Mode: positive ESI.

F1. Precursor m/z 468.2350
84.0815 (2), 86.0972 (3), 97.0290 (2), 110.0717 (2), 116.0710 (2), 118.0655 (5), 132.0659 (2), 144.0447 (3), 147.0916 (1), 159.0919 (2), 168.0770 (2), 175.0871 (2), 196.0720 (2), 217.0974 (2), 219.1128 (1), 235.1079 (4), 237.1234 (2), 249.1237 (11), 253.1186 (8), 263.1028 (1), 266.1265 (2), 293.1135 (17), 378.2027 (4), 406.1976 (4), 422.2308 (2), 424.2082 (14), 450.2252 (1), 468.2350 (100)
Best ion formula, uncertain: C22H34N3O8+. Another ion of the same compound would help confirm this. (p = 0.55). Eluted at 204 s.

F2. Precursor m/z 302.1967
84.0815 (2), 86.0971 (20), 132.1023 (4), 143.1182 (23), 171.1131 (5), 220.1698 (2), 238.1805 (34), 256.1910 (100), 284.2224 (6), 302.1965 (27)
Losses from the precursor: CH2O2 to 256.1910, CH2O2 + H2O to 238.1805. Best ion formula, uncertain: C15H28NO5+. A better scan would help confirm this. (p = 0.71). Eluted at 227 s.

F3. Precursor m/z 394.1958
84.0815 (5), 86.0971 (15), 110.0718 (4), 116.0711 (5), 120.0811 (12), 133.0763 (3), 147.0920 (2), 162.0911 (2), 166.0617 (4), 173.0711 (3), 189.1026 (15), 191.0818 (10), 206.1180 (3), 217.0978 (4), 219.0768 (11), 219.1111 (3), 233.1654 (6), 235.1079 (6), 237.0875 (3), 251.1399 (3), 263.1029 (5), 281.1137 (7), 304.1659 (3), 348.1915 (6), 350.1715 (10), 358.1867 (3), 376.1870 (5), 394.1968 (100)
Losses from the precursor: H2O to 376.1870, CH2O2 to 348.1915. Ion C19H28N3O6+, likely [M+H]+ of C19H27N3O6; structure open. A better scan would help confirm this. (p = 0.75). Eluted at 190 s.
Structure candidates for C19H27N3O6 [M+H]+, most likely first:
- Leu-Phe-Asp, CC(C)CC(N)C(=O)NC(Cc1ccccc1)C(=O)NC(CC(=O)O)C(=O)O: 0.16
- Ile-Phe-Asp, CCC(C)C(N)C(=O)NC(Cc1ccccc1)C(=O)NC(CC(=O)O)C(=O)O: 0.07
- Leu-Asp-Phe, CC(C)CC(N)C(=O)NC(CC(=O)O)C(=O)NC(Cc1ccccc1)C(=O)O: 0.05
- Phe-Leu-Asp, CC(C)CC(NC(=O)C(N)Cc1ccccc1)C(=O)NC(CC(=O)O)C(=O)O: 0.04
- Asp-Phe-Leu, CC(C)CC(NC(=O)C(Cc1ccccc1)NC(=O)C(N)CC(=O)O)C(=O)O: 0.04
- none of these: 0.64

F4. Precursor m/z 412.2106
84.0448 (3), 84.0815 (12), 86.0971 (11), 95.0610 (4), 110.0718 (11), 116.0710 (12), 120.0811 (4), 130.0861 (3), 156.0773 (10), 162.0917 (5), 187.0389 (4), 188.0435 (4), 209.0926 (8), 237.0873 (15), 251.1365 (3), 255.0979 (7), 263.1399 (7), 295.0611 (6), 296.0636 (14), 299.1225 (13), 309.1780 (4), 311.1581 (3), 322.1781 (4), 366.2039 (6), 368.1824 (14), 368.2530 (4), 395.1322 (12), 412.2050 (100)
Losses from the precursor: CH2O2 to 366.2039. Small ions: 120.0811 C8H10N+, 116.0710 C5H10NO2+, 95.0610 C5H7N2+, 86.0971 C5H12N+, 84.0815 C5H10N+, 84.0448 C4H6NO+. Often a marker: 120.0811 (phenylalanine immonium), 86.0971 (leucine or isoleucine immonium), 84.0815 (lysine or pipecolate immonium); isomers are possible. Tentative formulas, best first: C19H30N3O7+ (score 0.10, explains 80%). Eluted at 185 s.

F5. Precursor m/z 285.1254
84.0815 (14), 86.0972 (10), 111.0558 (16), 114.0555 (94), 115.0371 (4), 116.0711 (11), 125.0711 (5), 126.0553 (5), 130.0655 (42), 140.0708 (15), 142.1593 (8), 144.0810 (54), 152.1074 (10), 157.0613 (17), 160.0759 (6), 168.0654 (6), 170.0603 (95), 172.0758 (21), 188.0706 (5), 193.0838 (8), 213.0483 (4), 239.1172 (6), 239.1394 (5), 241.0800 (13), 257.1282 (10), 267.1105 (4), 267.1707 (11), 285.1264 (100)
Small ions: 157.0613 C6H9N2O3+, 144.0810 C10H10N+, 130.0655 C9H8N+, 116.0711 C5H10NO2+, 114.0555 C5H8NO2+, 111.0558 C5H7N2O+, 86.0972 C5H12N+, 84.0815 C5H10N+. Often a marker: 130.0655 (indole methylene); isomers are possible. Eluted at 214 s.

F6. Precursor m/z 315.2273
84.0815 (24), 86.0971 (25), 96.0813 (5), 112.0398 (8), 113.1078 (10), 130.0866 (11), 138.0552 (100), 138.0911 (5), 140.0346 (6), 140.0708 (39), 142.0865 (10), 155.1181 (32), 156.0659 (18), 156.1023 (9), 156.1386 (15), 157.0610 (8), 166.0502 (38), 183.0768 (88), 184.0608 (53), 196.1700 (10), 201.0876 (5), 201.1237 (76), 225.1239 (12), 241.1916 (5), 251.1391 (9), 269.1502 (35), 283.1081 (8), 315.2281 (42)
Ion C16H31N2O4+, likely [M+H]+ of C16H30N2O4; structure open. Likely class: Carboxylic acids and derivatives. A better scan would help confirm this. (p = 0.82). Eluted at 229 s.
Structure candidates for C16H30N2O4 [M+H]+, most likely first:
- CCCCCC(=O)CCNCCCCC(NC(C)=O)C(=O)O (in silico): 0.12
- none of these: 0.88

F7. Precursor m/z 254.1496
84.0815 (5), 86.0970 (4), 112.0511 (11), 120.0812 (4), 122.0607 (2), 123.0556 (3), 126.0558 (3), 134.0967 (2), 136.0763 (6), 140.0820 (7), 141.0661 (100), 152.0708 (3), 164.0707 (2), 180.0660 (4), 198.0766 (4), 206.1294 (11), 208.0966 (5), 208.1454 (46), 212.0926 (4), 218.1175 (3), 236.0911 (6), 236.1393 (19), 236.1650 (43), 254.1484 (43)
Losses from the precursor: H2O to 236.1393, CH2O2 to 208.1454. Best ion formula, uncertain: C12H20N3O3+. (p = 0.53). Eluted at 195 s.

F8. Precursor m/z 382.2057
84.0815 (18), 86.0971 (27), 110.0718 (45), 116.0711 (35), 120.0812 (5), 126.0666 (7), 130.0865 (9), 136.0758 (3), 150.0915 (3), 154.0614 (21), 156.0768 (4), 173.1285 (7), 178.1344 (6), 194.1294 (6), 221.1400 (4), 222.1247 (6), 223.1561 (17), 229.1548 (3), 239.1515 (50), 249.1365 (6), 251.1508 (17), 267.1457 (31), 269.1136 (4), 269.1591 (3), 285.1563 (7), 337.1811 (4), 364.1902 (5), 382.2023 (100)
Small ions: 156.0768 C6H10N3O2+, 154.0614 C6H8N3O2+, 120.0812 C8H10N+, 116.0711 C5H10NO2+, 86.0971 C5H12N+, 84.0815 C5H10N+. Often a marker: 86.0971 (leucine or isoleucine immonium), 84.0815 (lysine or pipecolate immonium); isomers are possible. Eluted at 184 s.

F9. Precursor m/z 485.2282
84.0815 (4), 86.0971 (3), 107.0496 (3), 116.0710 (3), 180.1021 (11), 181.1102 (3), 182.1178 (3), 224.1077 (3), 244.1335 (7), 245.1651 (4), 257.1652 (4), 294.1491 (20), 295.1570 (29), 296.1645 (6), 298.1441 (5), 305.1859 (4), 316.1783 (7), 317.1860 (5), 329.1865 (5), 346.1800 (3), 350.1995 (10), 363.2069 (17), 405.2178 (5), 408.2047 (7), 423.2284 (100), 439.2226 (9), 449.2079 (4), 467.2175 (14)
Losses from the precursor: H2O to 467.2175. Tentative formulas, best first: C26H33N2O7+ (score 0.88, explains 100%). Top candidate: [M+H]+ of C26H32N2O7. Eluted at 226 s.

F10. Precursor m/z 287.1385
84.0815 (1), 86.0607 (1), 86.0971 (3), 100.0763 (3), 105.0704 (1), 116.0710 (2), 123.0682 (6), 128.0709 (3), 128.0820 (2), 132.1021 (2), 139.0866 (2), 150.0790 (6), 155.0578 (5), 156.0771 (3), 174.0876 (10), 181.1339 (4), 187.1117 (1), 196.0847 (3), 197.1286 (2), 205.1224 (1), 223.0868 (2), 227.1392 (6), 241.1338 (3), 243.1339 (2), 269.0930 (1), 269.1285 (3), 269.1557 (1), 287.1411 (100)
Losses from the precursor: H2O to 269.1285, CH2O2 to 241.1338. Ion C16H19N2O3+, likely [M+H]+ of C16H18N2O3; structure open. A better scan would help confirm this. (p = 0.80). Eluted at 200 s.

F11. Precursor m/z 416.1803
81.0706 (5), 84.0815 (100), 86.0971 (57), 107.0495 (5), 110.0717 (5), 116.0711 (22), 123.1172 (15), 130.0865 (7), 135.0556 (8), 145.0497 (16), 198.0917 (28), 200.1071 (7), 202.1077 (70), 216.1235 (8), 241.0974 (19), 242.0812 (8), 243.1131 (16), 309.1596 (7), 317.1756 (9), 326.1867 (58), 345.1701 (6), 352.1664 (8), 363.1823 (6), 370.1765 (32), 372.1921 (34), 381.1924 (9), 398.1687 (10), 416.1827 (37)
Losses from the precursor: CO2 to 372.1921, CH2O2 to 370.1765. Best ion formula, uncertain: C21H26N3O6+. (p = 0.70). Eluted at 221 s.

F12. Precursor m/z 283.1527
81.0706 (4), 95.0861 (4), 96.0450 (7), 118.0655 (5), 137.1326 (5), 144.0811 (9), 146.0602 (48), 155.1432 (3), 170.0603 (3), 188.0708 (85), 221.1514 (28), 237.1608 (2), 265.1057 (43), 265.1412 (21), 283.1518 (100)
Best ion formula, uncertain: C13H24NaO5+. Another ion of the same compound would help confirm this. Eluted at 197 s.

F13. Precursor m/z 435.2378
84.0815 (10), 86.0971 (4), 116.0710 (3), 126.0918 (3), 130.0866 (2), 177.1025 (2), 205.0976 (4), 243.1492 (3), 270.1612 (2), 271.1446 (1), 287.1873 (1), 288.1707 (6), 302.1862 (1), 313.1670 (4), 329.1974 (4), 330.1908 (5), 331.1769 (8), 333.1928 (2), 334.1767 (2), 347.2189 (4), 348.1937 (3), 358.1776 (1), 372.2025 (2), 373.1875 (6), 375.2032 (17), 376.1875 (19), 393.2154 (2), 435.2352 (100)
Small ions: 130.0866 C6H12NO2+, 126.0918 C7H12NO+, 116.0710 C5H10NO2+, 86.0971 C5H12N+, 84.0815 C5H10N+. Often a marker: 86.0971 (leucine or isoleucine immonium), 84.0815 (lysine or pipecolate immonium); isomers are possible. Eluted at 210 s.

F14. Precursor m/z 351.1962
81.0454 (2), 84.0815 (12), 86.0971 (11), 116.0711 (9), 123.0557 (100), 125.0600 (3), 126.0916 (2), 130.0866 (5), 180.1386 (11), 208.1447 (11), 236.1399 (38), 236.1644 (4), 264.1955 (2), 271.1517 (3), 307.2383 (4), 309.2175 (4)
Small ions: 123.0557 C6H7N2O+, 116.0711 C5H10NO2+, 86.0971 C5H12N+, 84.0815 C5H10N+. Eluted at 206 s.

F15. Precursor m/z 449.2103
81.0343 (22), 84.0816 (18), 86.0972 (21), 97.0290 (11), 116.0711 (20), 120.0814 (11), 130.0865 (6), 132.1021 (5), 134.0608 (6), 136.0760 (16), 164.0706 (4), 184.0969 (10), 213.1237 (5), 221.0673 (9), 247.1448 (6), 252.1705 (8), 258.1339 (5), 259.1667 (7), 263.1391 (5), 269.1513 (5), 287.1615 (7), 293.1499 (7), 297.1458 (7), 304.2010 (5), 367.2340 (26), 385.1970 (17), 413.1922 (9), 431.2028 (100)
Small ions: 136.0760 C8H10NO+, 120.0814 C8H10N+, 116.0711 C5H10NO2+, 97.0290 C5H5O2+, 86.0972 C5H12N+, 84.0816 C5H10N+, 81.0343 C5H5O+. Often a marker: 136.0760 (tyrosine immonium), 86.0972 (leucine or isoleucine immonium), 84.0816 (lysine or pipecolate immonium); isomers are possible. Eluted at 209 s.

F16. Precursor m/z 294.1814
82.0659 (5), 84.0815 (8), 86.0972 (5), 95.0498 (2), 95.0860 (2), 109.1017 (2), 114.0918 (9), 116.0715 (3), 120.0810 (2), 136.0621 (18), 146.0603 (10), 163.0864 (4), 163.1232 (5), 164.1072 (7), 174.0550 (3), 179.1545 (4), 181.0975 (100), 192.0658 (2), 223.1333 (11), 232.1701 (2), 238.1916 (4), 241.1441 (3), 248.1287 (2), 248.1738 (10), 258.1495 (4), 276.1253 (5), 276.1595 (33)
Ion C15H24N3O3+, likely [M+H]+ of C15H23N3O3; structure open. Likely class: Carboxylic acids and derivatives. (p = 0.79). Eluted at 226 s.

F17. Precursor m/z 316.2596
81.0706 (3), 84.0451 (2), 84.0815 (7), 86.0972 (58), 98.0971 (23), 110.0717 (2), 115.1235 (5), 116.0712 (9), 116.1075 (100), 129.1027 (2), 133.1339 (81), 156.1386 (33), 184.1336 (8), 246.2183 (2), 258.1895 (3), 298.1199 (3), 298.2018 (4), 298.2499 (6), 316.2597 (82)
Tentative formulas, best first: C16H34N3O3+ (score 0.89, explains 90%). Top candidate: [M+H]+ of C16H33N3O3. If C16H34N3O3+: fragment formulas: 156.1386 C9H18NO+, 133.1339 C6H17N2O+, 116.1075 C6H14NO+, 86.0972 C5H12N+. Eluted at 194 s.

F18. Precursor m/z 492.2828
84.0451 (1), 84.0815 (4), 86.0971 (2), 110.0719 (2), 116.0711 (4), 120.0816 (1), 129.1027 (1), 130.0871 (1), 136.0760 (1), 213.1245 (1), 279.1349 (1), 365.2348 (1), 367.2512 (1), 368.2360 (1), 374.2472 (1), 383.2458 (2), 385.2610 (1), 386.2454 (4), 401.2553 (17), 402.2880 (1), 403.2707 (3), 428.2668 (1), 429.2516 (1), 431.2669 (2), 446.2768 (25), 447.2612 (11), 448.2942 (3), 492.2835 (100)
Losses from the precursor: CO2 to 448.2942, CH3NO to 447.2612, CH2O2 to 446.2768. Fragment formulas: 447.2612 C23H35N4O5+, 446.2768 C23H36N5O4+, 401.2553 C22H33N4O3+, 386.2454 C22H32N3O3+, 116.0711 C5H10NO2+, 84.0815 C5H10N+. Ion C24H38N5O6+, likely [M+H]+ of C24H37N5O6; structure open. (p = 0.71). Eluted at 188 s.
Structure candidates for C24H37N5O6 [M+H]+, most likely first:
- O=COCN1CCCN2CCN(CC(=O)O)CCCN(CC1)CC(Cc1ccc([N+](=O)[O-])cc1)C2: 0.35
- none of these: 0.65

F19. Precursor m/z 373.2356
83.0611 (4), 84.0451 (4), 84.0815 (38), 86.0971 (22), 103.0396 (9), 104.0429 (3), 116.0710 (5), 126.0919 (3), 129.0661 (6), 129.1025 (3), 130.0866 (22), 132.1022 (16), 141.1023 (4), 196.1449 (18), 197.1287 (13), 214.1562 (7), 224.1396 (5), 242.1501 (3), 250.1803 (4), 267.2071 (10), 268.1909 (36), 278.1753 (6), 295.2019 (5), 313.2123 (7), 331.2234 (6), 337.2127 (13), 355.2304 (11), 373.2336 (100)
Small ions: 132.1022 C6H14NO2+, 130.0866 C6H12NO2+, 129.0661 C5H9N2O2+, 116.0710 C5H10NO2+, 103.0396 C4H7O3+, 86.0971 C5H12N+, 84.0815 C5H10N+, 84.0451 C4H6NO+. Often a marker: 86.0971 (leucine or isoleucine immonium), 84.0815 (lysine or pipecolate immonium); isomers are possible. Eluted at 211 s.

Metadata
Species: Mus musculus
MS platform: Q Exactive
Preparation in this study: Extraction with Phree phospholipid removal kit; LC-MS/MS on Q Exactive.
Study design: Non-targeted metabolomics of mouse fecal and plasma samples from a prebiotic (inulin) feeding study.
Treatment: inulin prebiotic
Material: feces
Extract: Phree phospholipid removal kit
Title: Plasma and Fecal Samples
